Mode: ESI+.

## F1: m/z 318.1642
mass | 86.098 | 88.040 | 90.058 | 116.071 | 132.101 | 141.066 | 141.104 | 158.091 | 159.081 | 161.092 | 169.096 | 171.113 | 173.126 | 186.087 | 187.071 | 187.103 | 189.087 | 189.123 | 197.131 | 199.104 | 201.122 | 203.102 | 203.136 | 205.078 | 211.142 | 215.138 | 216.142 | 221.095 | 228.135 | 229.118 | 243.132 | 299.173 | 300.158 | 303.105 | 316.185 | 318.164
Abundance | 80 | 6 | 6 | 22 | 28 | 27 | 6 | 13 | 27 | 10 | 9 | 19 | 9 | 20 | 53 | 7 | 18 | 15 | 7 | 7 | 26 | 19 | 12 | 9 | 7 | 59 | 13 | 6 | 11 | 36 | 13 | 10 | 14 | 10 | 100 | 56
annotation | - | C3H6NO2+ | - | C5H10NO2+ | C6H14NO2+ | C6H9N2O2+ | - | - | C11H11O+ | C6H13N2O3+ | - | C8H15N2O2+ | - | C7H12N3O3+ | C7H11N2O4+ | - | C7H13N2O4+ | C8H17N2O3+ | - | - | - | - | - | - | - | C10H19N2O3+ | - | - | C10H18N3O3+ (C3H6O3 lost) | C10H17N2O4+ (C3H7NO2 lost) | - | - | - | - | - | precursor
Annotation: Likely formula C13H23N3O6 ([M+H]+, ion C13H24N3O6+). Confidence 0.96. tR 1.8 min.

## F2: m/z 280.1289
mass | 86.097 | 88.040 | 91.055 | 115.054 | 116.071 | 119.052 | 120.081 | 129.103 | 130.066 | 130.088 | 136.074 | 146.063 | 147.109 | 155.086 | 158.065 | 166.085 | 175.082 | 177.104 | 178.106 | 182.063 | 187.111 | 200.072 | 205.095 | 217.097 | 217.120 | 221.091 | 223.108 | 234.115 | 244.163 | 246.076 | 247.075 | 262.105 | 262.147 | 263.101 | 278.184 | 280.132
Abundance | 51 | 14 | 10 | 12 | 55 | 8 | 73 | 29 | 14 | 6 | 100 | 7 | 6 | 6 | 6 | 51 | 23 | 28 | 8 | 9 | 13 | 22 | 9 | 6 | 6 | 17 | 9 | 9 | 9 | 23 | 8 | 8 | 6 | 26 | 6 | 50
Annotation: By mass alone: 155.086 C12H11+, 130.066 C9H8N+, 129.103 C6H13N2O+, 120.081 C8H10N+, 116.071 C5H10NO2+, 115.054 C9H7+, 88.040 C3H6NO2+, 86.097 C5H12N+. tR 1.8 min.

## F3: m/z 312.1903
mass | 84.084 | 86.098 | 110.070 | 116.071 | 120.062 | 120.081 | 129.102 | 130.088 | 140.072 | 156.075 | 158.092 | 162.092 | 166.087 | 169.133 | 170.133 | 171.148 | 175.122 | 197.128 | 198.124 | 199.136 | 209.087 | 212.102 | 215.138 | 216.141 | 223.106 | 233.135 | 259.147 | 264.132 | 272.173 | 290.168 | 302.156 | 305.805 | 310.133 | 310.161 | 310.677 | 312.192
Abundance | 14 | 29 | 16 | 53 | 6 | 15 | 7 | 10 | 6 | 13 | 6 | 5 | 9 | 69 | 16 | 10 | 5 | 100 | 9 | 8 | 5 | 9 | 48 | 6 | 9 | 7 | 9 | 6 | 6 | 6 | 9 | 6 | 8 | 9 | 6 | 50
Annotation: By mass alone: 158.092 C6H12N3O2+, 116.071 C5H10NO2+. tR 2.0 min.

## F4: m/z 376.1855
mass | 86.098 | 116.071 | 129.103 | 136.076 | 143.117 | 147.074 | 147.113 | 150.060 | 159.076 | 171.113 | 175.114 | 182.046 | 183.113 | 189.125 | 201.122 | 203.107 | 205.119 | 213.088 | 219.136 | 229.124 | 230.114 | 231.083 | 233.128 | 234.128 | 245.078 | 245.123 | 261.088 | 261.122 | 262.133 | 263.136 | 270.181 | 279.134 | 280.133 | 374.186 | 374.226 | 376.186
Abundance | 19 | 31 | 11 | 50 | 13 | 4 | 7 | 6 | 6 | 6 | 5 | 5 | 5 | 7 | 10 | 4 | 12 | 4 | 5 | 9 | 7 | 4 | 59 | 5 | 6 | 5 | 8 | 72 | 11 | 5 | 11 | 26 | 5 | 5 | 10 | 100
annotation | - | C5H10NO2+ | - | C8H10NO+ | C7H15N2O+ | - | C6H15N2O2+ | - | C6H11N2O3+ | C8H15N2O2+ | - | C8H8NO4+ | C9H15N2O2+ | C11H15N3+• | - | C13H15O2+ | C8H17N2O4+ | C9H13N2O4+ | - | - | C9H16N3O4+ | - | C13H17N2O2+ | C17H16N+ | - | - | C13H13N2O4+ | - | C14H18N2O3+• | - | - | C14H19N2O4+ (C5H7NO lost) | C18H18NO2+ (CH8N2O3 lost) | - | - | precursor
Annotation: Ion formula C19H26N3O5+; adduct and structure open. Confidence 0.98. tR 2.1 min.

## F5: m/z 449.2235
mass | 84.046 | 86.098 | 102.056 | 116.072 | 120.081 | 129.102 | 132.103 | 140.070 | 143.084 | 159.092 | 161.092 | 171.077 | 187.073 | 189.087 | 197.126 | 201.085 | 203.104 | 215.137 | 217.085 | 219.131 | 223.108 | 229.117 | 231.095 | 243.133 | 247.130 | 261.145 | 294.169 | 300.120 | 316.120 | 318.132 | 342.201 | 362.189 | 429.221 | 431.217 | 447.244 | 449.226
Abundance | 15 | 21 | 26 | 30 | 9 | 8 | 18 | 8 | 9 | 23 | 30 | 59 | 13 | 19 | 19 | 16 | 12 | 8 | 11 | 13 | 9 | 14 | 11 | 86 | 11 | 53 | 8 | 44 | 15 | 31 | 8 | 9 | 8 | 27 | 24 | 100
annotation | - | - | C4H8NO2+ | - | C8H10N+ | C6H13N2O+ | C6H14NO2+ | C7H10NO2+ | - | C10H11N2+ | C6H13N2O3+ | C7H11N2O3+ | - | C7H13N2O4+ | - | - | - | - | C11H11N3O2+• | - | C11H15N2O3+ | - | C4H15N4O7+ | C11H19N2O4+ | - | C11H21N2O5+ | C16H24NO4+ | - | - | - | - | - | - | - | - | precursor
Annotation: Likely formula C18H32N4O9 ([M+H]+, ion C18H33N4O9+). Confidence 0.87. tR 2.1 min.

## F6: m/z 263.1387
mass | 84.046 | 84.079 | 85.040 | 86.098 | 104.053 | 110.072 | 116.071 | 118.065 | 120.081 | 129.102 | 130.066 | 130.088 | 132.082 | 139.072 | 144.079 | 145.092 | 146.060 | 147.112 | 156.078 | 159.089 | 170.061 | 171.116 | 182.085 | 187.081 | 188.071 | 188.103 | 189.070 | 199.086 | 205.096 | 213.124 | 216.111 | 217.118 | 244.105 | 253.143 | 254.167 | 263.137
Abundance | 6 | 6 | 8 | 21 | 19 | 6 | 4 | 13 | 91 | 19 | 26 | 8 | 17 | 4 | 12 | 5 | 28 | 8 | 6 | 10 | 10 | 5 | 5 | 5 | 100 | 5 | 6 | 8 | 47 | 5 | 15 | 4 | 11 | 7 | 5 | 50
annotation | - | - | C3H5N2O+ | - | - | - | C5H10NO2+ | C8H8N+ | C8H10N+ | C6H13N2O+ | C9H8N+ | - | - | - | - | - | C9H8NO+ | C6H15N2O2+ | - | - | - | C13H15+ (CH4N2O3 lost) | - | - | C11H10NO2+ (C3H9NO lost) | - | - | C12H11N2O+ (C2H8O2 lost) | - | C10H17N2O3+ (C4H2 lost) | - | - | - | - | - | precursor
Annotation: Likely formula C14H18N2O3 ([M+H]+, ion C14H19N2O3+). Confidence 0.74. tR 2.2 min.

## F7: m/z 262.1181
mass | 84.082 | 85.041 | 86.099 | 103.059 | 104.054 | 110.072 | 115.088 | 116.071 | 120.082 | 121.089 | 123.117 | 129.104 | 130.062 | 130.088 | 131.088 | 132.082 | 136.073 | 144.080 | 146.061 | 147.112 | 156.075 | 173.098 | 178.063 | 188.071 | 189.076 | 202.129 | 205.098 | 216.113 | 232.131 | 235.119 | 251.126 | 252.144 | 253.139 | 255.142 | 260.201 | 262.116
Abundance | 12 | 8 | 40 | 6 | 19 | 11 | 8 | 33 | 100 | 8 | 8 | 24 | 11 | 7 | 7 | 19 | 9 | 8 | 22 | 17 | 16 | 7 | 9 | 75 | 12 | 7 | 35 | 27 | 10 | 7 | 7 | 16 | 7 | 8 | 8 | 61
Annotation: Mass differences fit CH2O2 to 216.113. By mass alone: 123.117 C9H15+, 116.071 C5H10NO2+. tR 2.2 min.

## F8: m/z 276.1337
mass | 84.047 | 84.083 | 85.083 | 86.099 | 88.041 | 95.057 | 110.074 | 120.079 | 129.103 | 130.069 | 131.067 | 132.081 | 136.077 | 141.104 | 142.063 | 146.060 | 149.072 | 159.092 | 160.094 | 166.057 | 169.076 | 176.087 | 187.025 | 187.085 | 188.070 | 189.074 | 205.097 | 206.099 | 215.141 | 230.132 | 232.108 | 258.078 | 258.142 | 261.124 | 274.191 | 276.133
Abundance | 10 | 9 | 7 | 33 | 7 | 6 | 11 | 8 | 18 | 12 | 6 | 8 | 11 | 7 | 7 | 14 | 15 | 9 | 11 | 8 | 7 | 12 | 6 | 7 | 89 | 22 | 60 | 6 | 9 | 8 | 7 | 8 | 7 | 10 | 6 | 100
annotation | - | - | - | - | - | - | - | - | C6H13N2O+ | - | - | C9H10N+ | - | - | - | C9H8NO+ | - | C10H11N2+ | - | - | C11H9N2+ | - | - | - | C11H10NO2+ (C3H8N2O lost) | - | C11H13N2O2+ (C3H5NO lost) | - | C13H17N3+• | - | C12H14N3O2+ (C2H4O lost) | - | - | - | - | precursor
Annotation: [M+H]+ of C14H17N3O3; a weak lead is Alanyl-tryptophan, CC(N)C(=O)NC(Cc1c[nH]c2ccccc12)C(=O)O or something close to it. Likely class: Carboxylic acids and derivatives. A better scan would help confirm this. Confidence 0.53. tR 2.2 min.
Possible structures for C14H17N3O3 [M+H]+ (probability): Alanyl-tryptophan, CC(N)C(=O)NC(Cc1c[nH]c2ccccc12)C(=O)O: 53%; CNCC(=O)NC(Cc1c[nH]c2ccccc12)C(=O)O: 4%; other: 43%

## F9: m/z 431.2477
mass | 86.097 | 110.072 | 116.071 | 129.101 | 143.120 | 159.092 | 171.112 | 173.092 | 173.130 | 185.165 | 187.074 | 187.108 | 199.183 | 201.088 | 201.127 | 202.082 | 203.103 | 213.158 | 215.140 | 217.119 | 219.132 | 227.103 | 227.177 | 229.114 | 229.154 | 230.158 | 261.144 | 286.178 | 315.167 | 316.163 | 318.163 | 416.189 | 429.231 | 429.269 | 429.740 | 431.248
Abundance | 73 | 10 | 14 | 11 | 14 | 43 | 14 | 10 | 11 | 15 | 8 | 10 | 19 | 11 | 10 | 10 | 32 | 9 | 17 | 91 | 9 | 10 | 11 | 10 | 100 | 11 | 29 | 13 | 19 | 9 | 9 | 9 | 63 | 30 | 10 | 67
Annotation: By mass alone: 173.092 C7H13N2O3+, 159.092 C10H11N2+, 116.071 C5H10NO2+. tR 2.2 min.

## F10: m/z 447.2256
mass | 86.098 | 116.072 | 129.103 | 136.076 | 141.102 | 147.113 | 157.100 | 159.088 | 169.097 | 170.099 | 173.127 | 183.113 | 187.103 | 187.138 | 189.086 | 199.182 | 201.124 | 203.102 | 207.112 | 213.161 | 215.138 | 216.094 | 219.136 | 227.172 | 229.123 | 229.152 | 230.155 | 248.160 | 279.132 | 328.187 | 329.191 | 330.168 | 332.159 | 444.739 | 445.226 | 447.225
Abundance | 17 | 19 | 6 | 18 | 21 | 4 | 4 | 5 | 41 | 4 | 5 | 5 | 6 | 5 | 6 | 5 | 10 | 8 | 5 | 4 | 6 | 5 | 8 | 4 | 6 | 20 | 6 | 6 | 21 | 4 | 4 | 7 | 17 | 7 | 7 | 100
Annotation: By mass alone: 147.113 C6H15N2O2+, 141.102 C7H13N2O+, 136.076 C8H10NO+, 129.103 C6H13N2O+. tR 2.2 min.

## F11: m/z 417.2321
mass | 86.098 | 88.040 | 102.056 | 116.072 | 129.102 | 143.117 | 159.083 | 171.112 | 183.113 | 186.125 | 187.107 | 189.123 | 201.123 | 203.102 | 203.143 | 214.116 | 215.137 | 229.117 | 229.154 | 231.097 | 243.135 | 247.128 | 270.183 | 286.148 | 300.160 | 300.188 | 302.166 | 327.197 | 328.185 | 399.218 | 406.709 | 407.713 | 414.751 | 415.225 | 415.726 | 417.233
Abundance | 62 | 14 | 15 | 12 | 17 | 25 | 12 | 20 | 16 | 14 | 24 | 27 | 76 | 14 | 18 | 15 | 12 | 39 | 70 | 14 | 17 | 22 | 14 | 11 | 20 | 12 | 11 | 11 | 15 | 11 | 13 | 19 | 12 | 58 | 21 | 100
annotation | - | C3H6NO2+ | C4H8NO2+ | - | C6H13N2O+ | - | - | C8H15N2O2+ | C9H15N2O2+ | - | C8H15N2O3+ | C8H17N2O3+ | C9H17N2O3+ | C8H15N2O4+ | C14H19O+ | - | - | - | C11H21N2O3+ | C9H15N2O5+ | C11H19N2O4+ | C10H19N2O5+ | - | - | C16H20N4O2+• | - | - | - | C15H26N3O5+ (C3H7NO2 lost) | - | - | - | - | - | - | precursor
Annotation: Best ion formula, uncertain: C18H33N4O7+. A better scan would help confirm this. Confidence 0.62. tR 2.2 min.

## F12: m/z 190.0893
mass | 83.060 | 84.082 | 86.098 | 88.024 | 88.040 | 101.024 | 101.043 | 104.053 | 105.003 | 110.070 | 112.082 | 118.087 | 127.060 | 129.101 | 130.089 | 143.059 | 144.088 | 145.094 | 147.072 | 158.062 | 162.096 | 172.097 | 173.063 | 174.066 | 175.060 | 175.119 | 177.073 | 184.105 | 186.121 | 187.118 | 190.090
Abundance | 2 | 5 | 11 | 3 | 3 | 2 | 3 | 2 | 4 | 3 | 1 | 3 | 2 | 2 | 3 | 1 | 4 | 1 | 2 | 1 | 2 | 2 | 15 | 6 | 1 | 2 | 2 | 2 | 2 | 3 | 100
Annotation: Likely formula C8H15NO2S ([M+H]+, ion C8H16NO2S+). tR 2.3 min.

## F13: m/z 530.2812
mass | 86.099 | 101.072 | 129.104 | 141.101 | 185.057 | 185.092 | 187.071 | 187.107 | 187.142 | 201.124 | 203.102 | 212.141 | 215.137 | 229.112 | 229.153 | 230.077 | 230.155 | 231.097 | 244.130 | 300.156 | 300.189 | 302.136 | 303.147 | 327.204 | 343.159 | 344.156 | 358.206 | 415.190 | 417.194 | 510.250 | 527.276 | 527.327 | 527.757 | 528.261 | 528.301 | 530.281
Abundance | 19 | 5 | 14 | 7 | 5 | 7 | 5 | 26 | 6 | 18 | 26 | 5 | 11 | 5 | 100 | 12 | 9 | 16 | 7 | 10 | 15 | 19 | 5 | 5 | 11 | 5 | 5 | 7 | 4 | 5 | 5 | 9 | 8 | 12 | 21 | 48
annotation | - | C4H9N2O+ | - | - | C7H9N2O4+ | C8H13N2O3+ | C7H11N2O4+ | - | - | C9H17N2O3+ | C8H15N2O4+ | - | - | - | - | C8H12N3O5+ | - | C9H15N2O5+ | C10H18N3O4+ | C13H22N3O5+ | - | C12H20N3O6+ | - | C15H27N4O4+ | - | C13H22N5O6+ | C14H32NO9+ | - | - | - | - | - | - | - | - | precursor
Annotation: Likely formula C23H39N5O9 ([M+H]+, ion C23H40N5O9+). Likely class: Polypeptides. A better scan would help confirm this. Confidence 0.88. tR 2.4 min.

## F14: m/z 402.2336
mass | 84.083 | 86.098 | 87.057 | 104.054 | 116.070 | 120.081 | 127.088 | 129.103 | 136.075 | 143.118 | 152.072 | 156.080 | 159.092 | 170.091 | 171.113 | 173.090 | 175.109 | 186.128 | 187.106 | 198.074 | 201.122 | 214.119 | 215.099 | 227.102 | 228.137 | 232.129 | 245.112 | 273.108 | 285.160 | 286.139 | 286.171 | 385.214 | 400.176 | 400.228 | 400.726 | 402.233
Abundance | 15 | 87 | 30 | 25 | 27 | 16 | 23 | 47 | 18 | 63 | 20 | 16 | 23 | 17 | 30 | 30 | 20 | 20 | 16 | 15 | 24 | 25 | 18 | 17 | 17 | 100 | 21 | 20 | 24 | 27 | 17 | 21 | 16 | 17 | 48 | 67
annotation | - | - | - | - | C5H10NO2+ | C8H10N+ | - | C6H13N2O+ | C8H10NO+ | C7H15N2O+ | - | - | C10H11N2+ | - | C8H15N2O2+ | - | - | C13H16N+ | - | C7H10N4O3+• | - | C9H16N3O3+ | C4H15N4O6+ | C10H15N2O4+ | C15H18NO+ | C9H18N3O4+ | C8H15N5O4+• | C11H17N2O6+ | - | C12H20N3O5+ | C8H24N5O6+ | - | - | - | - | precursor
Annotation: Best ion formula, uncertain: C17H32N5O6+. Confidence 0.57. tR 2.4 min.
Possible structures for C17H31N5O6 [M+H]+ (probability): CCC(C)C(NC(=O)CN)C(=O)NC(CC(N)=O)C(=O)NC(C(=O)O)C(C)C (in silico): 4%; CC(C)CC(NC(=O)CN)C(=O)NCC(=O)NCC(=O)NC(C(=O)O)C(C)C: 4%; CC(C)CC(NC(=O)CN)C(=O)NC(CC(N)=O)C(=O)NC(C(=O)O)C(C)C (in silico): 3%; other: 89%

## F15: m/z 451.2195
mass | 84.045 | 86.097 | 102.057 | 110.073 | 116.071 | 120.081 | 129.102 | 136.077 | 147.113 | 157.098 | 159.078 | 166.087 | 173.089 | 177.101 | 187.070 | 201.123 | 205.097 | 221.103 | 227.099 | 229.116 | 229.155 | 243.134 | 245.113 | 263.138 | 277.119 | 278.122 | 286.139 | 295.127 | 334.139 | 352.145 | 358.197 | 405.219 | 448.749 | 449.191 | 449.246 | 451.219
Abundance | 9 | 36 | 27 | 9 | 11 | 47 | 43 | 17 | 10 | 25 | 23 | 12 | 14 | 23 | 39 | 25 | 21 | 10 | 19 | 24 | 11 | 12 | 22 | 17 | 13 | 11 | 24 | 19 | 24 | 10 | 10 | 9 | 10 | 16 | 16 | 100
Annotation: By mass alone: 147.113 C6H15N2O2+, 120.081 C8H10N+, 116.071 C5H10NO2+, 86.097 C5H12N+, 84.045 C4H6NO+. tR 2.5 min.

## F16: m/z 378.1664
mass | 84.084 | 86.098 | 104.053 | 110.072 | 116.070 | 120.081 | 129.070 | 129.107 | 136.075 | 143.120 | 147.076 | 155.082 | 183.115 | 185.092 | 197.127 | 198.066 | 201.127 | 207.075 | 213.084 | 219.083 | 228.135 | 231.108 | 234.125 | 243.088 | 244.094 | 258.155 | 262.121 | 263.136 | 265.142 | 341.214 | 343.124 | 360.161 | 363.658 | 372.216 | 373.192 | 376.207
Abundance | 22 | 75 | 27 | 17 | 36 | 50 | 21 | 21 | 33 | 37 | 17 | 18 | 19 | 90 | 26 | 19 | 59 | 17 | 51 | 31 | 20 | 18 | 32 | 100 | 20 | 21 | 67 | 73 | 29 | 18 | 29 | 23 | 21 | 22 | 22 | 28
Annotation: By mass alone: 155.082 C7H11N2O2+, 147.076 C5H11N2O3+, 129.070 C10H9+, 120.081 C8H10N+, 116.070 C5H10NO2+. tR 2.5 min.

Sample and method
Species: Mus musculus
Mass spectrometer: maXis
Preparation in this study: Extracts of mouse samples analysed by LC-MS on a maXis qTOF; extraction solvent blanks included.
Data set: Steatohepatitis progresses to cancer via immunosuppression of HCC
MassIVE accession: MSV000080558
